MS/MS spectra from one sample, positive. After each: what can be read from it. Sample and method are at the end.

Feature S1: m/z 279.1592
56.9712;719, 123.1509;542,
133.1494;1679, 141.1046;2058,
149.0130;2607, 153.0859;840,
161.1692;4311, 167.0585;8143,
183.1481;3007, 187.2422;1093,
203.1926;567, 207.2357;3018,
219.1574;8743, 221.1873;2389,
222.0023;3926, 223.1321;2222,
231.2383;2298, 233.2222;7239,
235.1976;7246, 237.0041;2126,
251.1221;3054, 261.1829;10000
The ion is C16H23O4+. This scan alone may not settle the call. Elutes at 78.4 min.

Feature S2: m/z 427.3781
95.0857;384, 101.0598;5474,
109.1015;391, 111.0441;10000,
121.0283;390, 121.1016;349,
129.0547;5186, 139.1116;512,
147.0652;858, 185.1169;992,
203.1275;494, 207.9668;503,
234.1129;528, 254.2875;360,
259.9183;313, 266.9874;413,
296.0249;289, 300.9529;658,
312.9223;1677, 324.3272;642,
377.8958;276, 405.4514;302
Likely formula C26H50O4 ([M+H]+, ion C26H51O4+). Elutes at 78.4 min.
Fragment ions: 203.1275 = C10H19O4+; 185.1169 = C10H17O3+; 147.0652 = C6H11O4+; 139.1116 = C9H15O+; 129.0547 = C6H9O3+; 111.0441 = C6H7O2+; 101.0598 = C5H9O2+
Possible structures for C26H50O4 [M+H]+ (probability): bis(8-methylnonyl) hexanedioate, CC(C)CCCCCCCOC(=O)CCCCC(=O)OCCCCCCCC(C)C, p=0.21; didecyl hexanedioate, CCCCCCCCCCOC(=O)CCCCC(=O)OCCCCCCCCCC, p=0.08; bis(5-methyl-2-propan-2-ylhexyl) hexanedioate, CC(C)CCC(COC(=O)CCCCC(=O)OCC(CCC(C)C)C(C)C)C(C)C, p=0.03; not listed, p=0.68

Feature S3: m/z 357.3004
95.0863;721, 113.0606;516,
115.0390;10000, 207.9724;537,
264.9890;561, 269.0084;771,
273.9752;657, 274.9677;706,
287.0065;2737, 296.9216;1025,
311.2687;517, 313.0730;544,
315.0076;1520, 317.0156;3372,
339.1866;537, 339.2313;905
Likely formula C21H40O4 ([M+H]+, ion C21H41O4+). Likely class: Fatty Acyls. Elutes at 78.5 min.
Fragment ions: 115.0390 = C5H7O3+; 113.0606 = C6H9O2+; 95.0863 = C7H11+
Possible structures for C21H40O4 [M+H]+ (probability): 5-hexadecoxy-5-oxopentanoic acid, CCCCCCCCCCCCCCCCOC(=O)CCCC(=O)O, p=0.13; bis(2-ethylhexyl) pentanedioate, CCCCC(CC)COC(=O)CCCC(=O)OCC(CC)CCCC, p=0.07; not listed, p=0.80

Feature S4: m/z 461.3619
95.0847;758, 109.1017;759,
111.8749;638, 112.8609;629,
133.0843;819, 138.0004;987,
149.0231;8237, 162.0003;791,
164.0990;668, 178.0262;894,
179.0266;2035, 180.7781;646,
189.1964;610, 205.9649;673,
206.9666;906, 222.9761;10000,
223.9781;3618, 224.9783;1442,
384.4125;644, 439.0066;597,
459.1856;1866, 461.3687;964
Tentative composition C29H49O4+. This scan alone may not settle the call. Elutes at 78.8 min.

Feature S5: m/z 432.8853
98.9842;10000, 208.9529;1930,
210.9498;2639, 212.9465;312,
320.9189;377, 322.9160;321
Reads as inorganic or metal-containing ion. Elutes at 78.9 min.

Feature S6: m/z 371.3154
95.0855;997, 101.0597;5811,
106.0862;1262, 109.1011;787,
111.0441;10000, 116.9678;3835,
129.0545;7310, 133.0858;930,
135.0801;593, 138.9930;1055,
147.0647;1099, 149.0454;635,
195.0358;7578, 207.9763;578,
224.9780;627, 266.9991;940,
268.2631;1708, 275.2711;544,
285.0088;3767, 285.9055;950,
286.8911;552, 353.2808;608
[M+H]+ of C22H42O4; a weak lead is Di(2-ethylhexyl) adipate, CCCCC(CC)COC(=O)CCCCC(=O)OCC(CC)CCCC or something close to it. Elutes at 78.9 min.
Fragment ions: 147.0647 = C6H11O4+; 135.0801 = C9H11O+; 129.0545 = C6H9O3+; 111.0441 = C6H7O2+; 109.1011 = C8H13+; 101.0597 = C5H9O2+; 95.0855 = C7H11+
Possible structures for C22H42O4 [M+H]+ (probability): Di(2-ethylhexyl) adipate, CCCCC(CC)COC(=O)CCCCC(=O)OCC(CC)CCCC, p=0.37; Dioctyl adipate, CCCCCCCCOC(=O)CCCCC(=O)OCCCCCCCC, p=0.05; not listed, p=0.58

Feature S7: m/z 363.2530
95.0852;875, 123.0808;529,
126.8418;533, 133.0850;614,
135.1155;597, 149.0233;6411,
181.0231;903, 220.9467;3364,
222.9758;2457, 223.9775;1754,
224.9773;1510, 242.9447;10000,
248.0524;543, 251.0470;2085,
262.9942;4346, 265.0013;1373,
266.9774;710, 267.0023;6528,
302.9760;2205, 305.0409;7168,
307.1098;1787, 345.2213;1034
Tentative composition C22H35O4+. Much of the strong signal is not assigned to this ion. Elutes at 78.9 min.

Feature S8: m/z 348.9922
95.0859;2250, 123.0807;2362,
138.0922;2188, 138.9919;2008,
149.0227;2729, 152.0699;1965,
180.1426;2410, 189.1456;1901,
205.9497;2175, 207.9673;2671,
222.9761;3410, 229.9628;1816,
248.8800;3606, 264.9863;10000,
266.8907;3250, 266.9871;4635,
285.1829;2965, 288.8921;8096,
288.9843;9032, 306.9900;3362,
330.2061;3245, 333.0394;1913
Reads as inorganic or metal-containing ion. This scan alone may not settle the call. Elutes at 79.1 min.

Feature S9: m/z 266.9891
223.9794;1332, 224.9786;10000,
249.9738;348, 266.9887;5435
Reads as inorganic or metal-containing ion. Elutes at 79.2 min.

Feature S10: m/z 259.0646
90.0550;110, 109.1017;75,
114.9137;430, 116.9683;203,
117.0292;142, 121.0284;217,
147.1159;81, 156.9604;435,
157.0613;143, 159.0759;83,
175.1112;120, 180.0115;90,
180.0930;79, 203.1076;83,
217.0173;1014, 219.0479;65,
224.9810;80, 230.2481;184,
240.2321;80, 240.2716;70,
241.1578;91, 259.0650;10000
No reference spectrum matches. No formula scored well. Precursor loses C3H6 to 217.0173. Fragments with one fitting formula: 109.1017 C8H13+. Elutes at 79.3 min.

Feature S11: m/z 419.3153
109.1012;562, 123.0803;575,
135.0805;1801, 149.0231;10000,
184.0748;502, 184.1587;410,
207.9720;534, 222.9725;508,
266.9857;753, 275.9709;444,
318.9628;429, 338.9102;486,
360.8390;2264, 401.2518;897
Likely formula C26H42O4 ([M+H]+, ion C26H43O4+). Elutes at 79.4 min.
Fragment ions: 149.0231 = C8H5O3+; 135.0805 = C9H11O+; 123.0803 = C8H11O+; 109.1012 = C8H13+
Possible structures for C26H42O4 [M+H]+ (probability): Diisononyl phthalate, CC(C)CCCCCCOC(=O)c1ccccc1C(=O)OCCCCCCC(C)C, p=0.30; Octyl decyl phthalate, CCCCCCCCCCOC(=O)c1ccccc1C(=O)OCCCCCCCC, p=0.04; not listed, p=0.66

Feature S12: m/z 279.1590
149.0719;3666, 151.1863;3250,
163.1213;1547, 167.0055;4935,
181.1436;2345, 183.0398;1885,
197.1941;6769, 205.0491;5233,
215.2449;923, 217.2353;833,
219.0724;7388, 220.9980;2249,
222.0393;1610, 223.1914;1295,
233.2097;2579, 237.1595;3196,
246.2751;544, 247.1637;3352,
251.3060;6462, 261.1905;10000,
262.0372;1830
The ion is C16H23O4+. This scan alone may not settle the call. Much of the strong signal is not assigned to this ion. Elutes at 79.4 min.

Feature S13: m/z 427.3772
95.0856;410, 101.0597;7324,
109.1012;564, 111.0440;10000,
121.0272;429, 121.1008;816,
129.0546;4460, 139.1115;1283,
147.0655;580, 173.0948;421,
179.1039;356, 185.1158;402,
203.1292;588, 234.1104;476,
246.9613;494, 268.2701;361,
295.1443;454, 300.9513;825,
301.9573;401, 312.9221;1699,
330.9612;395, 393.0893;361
Likely formula C26H50O4 ([M+H]+, ion C26H51O4+). Likely class: Fatty Acyls. Elutes at 79.4 min.
Fragment ions: 147.0655 = C6H11O4+; 139.1115 = C9H15O+; 129.0546 = C6H9O3+; 121.1008 = C9H13+; 111.0440 = C6H7O2+; 109.1012 = C8H13+; 101.0597 = C5H9O2+; 95.0856 = C7H11+
Possible structures for C26H50O4 [M+H]+ (probability): bis(8-methylnonyl) hexanedioate, CC(C)CCCCCCCOC(=O)CCCCC(=O)OCCCCCCCC(C)C, p=0.21; didecyl hexanedioate, CCCCCCCCCCOC(=O)CCCCC(=O)OCCCCCCCCCC, p=0.08; bis(5-methyl-2-propan-2-ylhexyl) hexanedioate, CC(C)CCC(COC(=O)CCCCC(=O)OCC(CCC(C)C)C(C)C)C(C)C, p=0.03; not listed, p=0.68

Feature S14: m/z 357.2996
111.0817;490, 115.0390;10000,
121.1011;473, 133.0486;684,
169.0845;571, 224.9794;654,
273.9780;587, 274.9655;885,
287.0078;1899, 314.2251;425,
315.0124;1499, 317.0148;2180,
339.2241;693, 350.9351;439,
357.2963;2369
Likely formula C21H40O4 ([M+H]+, ion C21H41O4+). Likely class: Fatty Acyls. Elutes at 79.5 min.
Fragment ions: 357.2963 = C21H41O4+ (precursor); 133.0486 = C5H9O4+; 121.1011 = C9H13+; 115.0390 = C5H7O3+
Possible structures for C21H40O4 [M+H]+ (probability): 5-hexadecoxy-5-oxopentanoic acid, CCCCCCCCCCCCCCCCOC(=O)CCCC(=O)O, p=0.13; bis(2-ethylhexyl) pentanedioate, CCCCC(CC)COC(=O)CCCC(=O)OCC(CC)CCCC, p=0.07; not listed, p=0.80

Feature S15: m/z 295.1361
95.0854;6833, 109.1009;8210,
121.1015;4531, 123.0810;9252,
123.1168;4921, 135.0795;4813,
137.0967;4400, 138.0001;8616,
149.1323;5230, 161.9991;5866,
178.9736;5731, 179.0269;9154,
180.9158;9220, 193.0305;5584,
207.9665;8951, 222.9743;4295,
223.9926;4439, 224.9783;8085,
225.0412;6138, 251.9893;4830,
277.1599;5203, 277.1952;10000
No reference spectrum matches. No formula scored well. Fragments with one fitting formula: 149.1323 C11H17+, 137.0967 C9H13O+, 123.1168 C9H15+, 123.0810 C8H11O+, 121.1015 C9H13+, 109.1009 C8H13+, 95.0854 C7H11+. Elutes at 79.5 min.

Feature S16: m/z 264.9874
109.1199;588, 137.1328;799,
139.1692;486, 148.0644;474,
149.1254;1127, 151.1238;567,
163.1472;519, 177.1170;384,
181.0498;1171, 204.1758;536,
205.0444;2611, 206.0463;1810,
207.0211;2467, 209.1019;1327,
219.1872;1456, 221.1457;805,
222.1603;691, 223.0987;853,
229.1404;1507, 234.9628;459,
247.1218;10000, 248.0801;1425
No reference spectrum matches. No formula scored well. Elutes at 79.6 min.

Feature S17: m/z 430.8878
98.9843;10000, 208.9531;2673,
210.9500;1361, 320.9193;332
Reads as inorganic or metal-containing ion. Elutes at 79.8 min.

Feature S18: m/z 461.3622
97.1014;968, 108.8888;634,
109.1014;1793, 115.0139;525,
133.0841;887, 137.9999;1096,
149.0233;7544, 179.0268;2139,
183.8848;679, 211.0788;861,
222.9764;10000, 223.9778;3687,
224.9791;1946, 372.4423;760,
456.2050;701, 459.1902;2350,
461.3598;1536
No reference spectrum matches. No formula scored well. Fragments with one fitting formula: 109.1014 C8H13+, 97.1014 C7H13+. Elutes at 79.8 min.

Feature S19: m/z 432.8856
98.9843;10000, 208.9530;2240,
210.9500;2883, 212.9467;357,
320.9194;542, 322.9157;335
Reads as inorganic or metal-containing ion. Elutes at 79.9 min.

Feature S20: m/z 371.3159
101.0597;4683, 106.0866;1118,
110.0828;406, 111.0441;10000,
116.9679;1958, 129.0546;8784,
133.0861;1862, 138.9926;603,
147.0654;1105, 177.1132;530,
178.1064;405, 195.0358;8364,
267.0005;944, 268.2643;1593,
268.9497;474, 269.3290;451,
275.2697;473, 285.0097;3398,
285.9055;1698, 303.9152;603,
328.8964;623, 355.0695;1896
Tentatively Di(2-ethylhexyl) adipate, CCCCC(CC)COC(=O)CCCCC(=O)OCC(CC)CCCC (C22H42O4, [M+H]+). Likely class: Fatty Acyls. Elutes at 79.9 min.
Fragment ions: 147.0654 = C6H11O4+; 129.0546 = C6H9O3+; 111.0441 = C6H7O2+; 101.0597 = C5H9O2+
Possible structures for C22H42O4 [M+H]+ (probability): Di(2-ethylhexyl) adipate, CCCCC(CC)COC(=O)CCCCC(=O)OCC(CC)CCCC, p=0.66; Dioctyl adipate, CCCCCCCCOC(=O)CCCCC(=O)OCCCCCCCC, p=0.08; 6-hexadecoxy-6-oxohexanoic acid, CCCCCCCCCCCCCCCCOC(=O)CCCCC(=O)O, p=0.03; not listed, p=0.23

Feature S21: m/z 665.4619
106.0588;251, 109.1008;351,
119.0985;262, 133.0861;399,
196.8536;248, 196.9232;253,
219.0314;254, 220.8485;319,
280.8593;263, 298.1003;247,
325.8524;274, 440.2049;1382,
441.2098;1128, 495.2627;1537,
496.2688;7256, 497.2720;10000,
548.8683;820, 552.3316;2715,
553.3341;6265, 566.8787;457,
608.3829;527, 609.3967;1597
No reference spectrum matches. Candidate ion formulas, none certain: C38H65O9+ (score 0.57, explains 67%). Top candidate: [M+H]+ of C38H64O9. Under C38H65O9+: main product ions: 609.3967 C34H57O9+, 553.3341 C30H49O9+, 497.2720 C26H41O9+, 441.2098 C22H33O9+. Precursor loses C4H8 to 609.3967. Elutes at 80.0 min.

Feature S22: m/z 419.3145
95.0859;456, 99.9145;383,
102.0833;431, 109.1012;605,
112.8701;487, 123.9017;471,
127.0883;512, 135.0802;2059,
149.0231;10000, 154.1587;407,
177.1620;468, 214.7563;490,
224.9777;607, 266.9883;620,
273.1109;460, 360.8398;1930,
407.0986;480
Likely formula C26H42O4 ([M+H]+, ion C26H43O4+). This scan alone may not settle the call. Elutes at 80.4 min.
Fragment ions: 149.0231 = C8H5O3+; 135.0802 = C9H11O+; 109.1012 = C8H13+; 95.0859 = C7H11+
Possible structures for C26H42O4 [M+H]+ (probability): Diisononyl phthalate, CC(C)CCCCCCOC(=O)c1ccccc1C(=O)OCCCCCCC(C)C, p=0.30; Octyl decyl phthalate, CCCCCCCCCCOC(=O)c1ccccc1C(=O)OCCCCCCCC, p=0.03; not listed, p=0.67

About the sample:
Source: Homo sapiens
Mass spectrometer: LTQ Orbitrap Velos
Sample metadata: treatment: pandemic H1N1 influenza virus (Cal04); strain: Calu-3; material: cultured lung cells, lipid extract; time: 48 h; method: lipidomics LC-MS/MS, positive mode, C18 column, LTQ Orbitrap Velos; extract: MPLEx chloroform/methanol, organic phase (lipids)
Data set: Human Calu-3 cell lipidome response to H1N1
